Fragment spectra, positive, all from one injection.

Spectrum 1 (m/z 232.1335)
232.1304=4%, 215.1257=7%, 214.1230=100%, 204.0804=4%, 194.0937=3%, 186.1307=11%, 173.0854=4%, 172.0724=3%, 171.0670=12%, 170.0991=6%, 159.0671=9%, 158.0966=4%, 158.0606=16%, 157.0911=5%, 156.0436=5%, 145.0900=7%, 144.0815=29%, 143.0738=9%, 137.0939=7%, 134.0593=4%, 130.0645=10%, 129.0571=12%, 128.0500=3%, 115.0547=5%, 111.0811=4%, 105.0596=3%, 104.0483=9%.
Likely formula C14H17NO2 ([M+H]+, ion C14H18NO2+). RT = 4.7 min.
Peaks:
  111.0811 = C7H11O+
  115.0547 = C9H7+
  129.0571 = C9H7N+•
  130.0645 = C9H8N+
  144.0815 = C10H10N+ loss of C4H8O2
  158.0606 = C10H8NO+ loss of C4H10O
  171.0670 = C11H9NO+•
  214.1230 = C14H16NO+ loss of H2O

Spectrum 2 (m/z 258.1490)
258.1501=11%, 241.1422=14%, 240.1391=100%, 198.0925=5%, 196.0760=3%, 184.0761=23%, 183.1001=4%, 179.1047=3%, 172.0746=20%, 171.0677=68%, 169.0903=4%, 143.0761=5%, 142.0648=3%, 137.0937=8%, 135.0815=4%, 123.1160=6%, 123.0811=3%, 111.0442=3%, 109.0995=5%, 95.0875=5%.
Likely formula C16H19NO2 ([M+H]+, ion C16H20NO2+). RT = 4.6 min.
Peaks:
  123.1160 = C9H15+
  171.0677 = C11H9NO+•
  184.0761 = C12H10NO+ loss of C4H10O
  240.1391 = C16H18NO+ loss of H2O
  258.1501 = C16H20NO2+ (precursor)

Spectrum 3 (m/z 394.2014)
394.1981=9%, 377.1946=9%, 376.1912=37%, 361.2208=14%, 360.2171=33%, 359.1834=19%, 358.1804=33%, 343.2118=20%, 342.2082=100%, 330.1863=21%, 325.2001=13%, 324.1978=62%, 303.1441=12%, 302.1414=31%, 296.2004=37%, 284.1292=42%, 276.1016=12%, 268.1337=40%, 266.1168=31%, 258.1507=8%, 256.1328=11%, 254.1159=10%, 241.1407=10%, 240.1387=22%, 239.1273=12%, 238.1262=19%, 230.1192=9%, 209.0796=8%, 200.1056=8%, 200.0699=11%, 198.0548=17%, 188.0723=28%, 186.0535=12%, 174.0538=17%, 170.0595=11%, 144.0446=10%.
The ion is C24H28NO4+. A better scan would help confirm this. RT = 4.8 min

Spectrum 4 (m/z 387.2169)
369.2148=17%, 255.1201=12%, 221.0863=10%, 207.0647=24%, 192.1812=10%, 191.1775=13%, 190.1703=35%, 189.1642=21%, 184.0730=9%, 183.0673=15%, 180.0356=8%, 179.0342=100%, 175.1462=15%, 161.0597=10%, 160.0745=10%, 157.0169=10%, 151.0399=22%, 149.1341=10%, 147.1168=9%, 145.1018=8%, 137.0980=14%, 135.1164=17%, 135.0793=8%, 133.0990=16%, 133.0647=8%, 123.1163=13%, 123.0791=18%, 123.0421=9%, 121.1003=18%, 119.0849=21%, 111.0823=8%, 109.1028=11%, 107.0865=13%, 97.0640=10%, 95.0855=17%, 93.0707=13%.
[M+H]+ of C23H30O5; best candidate, uncertain: Nordeoxyverrucosidin, COc1cc(=O)oc(C(C)=CC(C)=CC(C)=CC2(C)OC(C)C3(C)OC23)c1C. A better scan would help confirm this. RT = 4.7 min.
Peaks:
  93.0707 = C7H9+
  95.0855 = C7H11+
  97.0640 = C6H9O+
  107.0865 = C8H11+
  119.0849 = C9H11+
  121.1003 = C9H13+
  123.1163 = C9H15+
  133.0647 = C9H9O+
  135.1164 = C10H15+
  145.1018 = C11H13+
  147.1168 = C11H15+
  151.0399 = C8H7O3+
  161.0597 = C10H9O2+
  179.0342 = C9H7O4+
  189.1642 = C14H21+
  207.0647 = C11H11O4+
Chance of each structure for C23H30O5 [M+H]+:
  Nordeoxyverrucosidin, COc1cc(=O)oc(C(C)=CC(C)=CC(C)=CC2(C)OC(C)C3(C)OC23)c1C 0.51
  COc1cc(C(C)=CC(C)=CC(C)=CC2(C)OC(C)C3(C)OC23)oc(=O)c1C (in silico) 0.03
  other 0.46

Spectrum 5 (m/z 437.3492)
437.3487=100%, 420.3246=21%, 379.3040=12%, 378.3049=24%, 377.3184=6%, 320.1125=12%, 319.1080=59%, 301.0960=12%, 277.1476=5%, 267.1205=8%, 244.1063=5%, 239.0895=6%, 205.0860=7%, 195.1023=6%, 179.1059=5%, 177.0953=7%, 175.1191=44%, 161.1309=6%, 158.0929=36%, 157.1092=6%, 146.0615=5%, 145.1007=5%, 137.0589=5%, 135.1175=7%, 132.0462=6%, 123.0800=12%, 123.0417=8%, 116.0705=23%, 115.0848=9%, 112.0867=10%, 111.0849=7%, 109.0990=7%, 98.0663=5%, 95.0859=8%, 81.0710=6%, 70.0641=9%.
Likely formula C24H44N4O3 ([M+H]+, ion C24H45N4O3+). RT = 4.7 min

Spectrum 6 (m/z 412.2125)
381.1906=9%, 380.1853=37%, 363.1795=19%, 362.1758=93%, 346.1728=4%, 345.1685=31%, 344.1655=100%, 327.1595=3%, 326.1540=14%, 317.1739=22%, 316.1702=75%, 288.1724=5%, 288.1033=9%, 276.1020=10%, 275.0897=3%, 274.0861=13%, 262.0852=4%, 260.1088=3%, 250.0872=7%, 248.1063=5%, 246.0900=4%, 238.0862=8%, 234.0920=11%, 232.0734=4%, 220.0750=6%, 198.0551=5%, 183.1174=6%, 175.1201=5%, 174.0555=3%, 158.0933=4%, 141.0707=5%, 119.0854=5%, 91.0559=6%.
Likely formula C24H29NO5 ([M+H]+, ion C24H30NO5+). RT = 4.7 min.
Peaks:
  119.0854 = C9H11+
  141.0707 = C11H9+
  183.1174 = C14H15+
  198.0551 = C12H8NO2+
  220.0750 = C15H10NO+
  234.0920 = C16H12NO+
  238.0862 = C15H12NO2+
  248.1063 = C17H14NO+
  250.0872 = C16H12NO2+
  316.1702 = C22H22NO+ loss of C2H8O4
  326.1540 = C23H20NO+ loss of CH10O4
  344.1655 = C23H22NO2+ loss of CH8O3
  362.1758 = C23H24NO3+ loss of CH6O2
  380.1853 = C23H26NO4+ loss of CH4O

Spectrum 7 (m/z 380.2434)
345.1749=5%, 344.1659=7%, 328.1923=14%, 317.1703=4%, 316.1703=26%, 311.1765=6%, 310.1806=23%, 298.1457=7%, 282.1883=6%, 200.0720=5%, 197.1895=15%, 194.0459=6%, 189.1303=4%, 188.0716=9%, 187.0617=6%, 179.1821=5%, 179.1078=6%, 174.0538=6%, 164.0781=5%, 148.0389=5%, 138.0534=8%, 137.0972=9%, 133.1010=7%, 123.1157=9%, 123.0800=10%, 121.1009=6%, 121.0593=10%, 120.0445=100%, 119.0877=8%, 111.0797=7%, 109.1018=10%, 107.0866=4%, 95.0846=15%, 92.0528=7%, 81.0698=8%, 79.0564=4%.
Tentative composition C21H34NO5+. RT = 4.7 min.
Peaks:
  81.0698 = C6H9+
  95.0846 = C7H11+
  107.0866 = C8H11+
  109.1018 = C8H13+
  111.0797 = C7H11O+
  121.1009 = C9H13+
  133.1010 = C10H13+
  179.1078 = C11H15O2+
  188.0716 = C11H10NO2+
  194.0459 = C9H8NO4+
  197.1895 = C13H25O+
  310.1806 = C20H24NO2+ loss of CH10O3
  328.1923 = C20H26NO3+ loss of CH8O2

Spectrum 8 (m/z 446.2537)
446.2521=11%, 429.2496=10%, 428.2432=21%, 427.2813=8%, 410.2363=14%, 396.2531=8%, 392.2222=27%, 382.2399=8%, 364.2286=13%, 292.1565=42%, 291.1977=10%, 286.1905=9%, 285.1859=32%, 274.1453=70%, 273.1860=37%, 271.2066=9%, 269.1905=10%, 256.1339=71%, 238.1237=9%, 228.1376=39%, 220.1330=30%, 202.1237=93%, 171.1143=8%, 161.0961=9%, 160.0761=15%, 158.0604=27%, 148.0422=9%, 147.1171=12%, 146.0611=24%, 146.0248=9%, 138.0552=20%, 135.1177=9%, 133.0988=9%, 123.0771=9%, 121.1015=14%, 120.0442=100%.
Tentative composition C25H36NO6+. RT = 4.6 min.
Peaks:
  120.0442 = C7H6NO+
  121.1015 = C9H13+
  135.1177 = C10H15+
  138.0552 = C7H8NO2+
  146.0611 = C9H8NO+
  147.1171 = C11H15+
  158.0604 = C10H8NO+
  160.0761 = C10H10NO+
  161.0961 = C11H13O+
  202.1237 = C13H16NO+
  220.1330 = C13H18NO2+
  228.1376 = C15H18NO+
  238.1237 = C16H16NO+
  256.1339 = C16H18NO2+
  269.1905 = C19H25O+
  271.2066 = C19H27O+
  273.1860 = C18H25O2+
  285.1859 = C19H25O2+
  364.2286 = C24H30NO2+ loss of CH6O4
  392.2222 = C25H30NO3+ loss of 3 H2O
  428.2432 = C25H34NO5+ loss of H2O
  429.2496 = C25H35NO5+•
  446.2521 = C25H36NO6+ (precursor)
Chance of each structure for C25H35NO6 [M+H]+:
  CC=C(C)C1C=CC2CC(C)CC(C)C2C1C(O)=C1C(=O)NC(CC(C)(O)C(=O)O)C1=O 0.15
  C=C1C(C)CCCC1(C)CCC(C)=CCC1=C(O)C(NC(C(=O)O)C(C)O)=CC(=O)C1=O 0.04
  CC(=CCC1=C(O)C(NC(C(=O)O)C(C)O)=CC(=O)C1=O)CCC1(C)CCC=C(C)C1C 0.03
  other 0.78

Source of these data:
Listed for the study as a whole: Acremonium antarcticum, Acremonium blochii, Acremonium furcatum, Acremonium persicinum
MS platform: impact HD
Preparation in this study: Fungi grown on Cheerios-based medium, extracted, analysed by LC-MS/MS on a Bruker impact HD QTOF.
Medium: Cheerios-based medium
Method: LC-MS/MS, Bruker impact HD
Title: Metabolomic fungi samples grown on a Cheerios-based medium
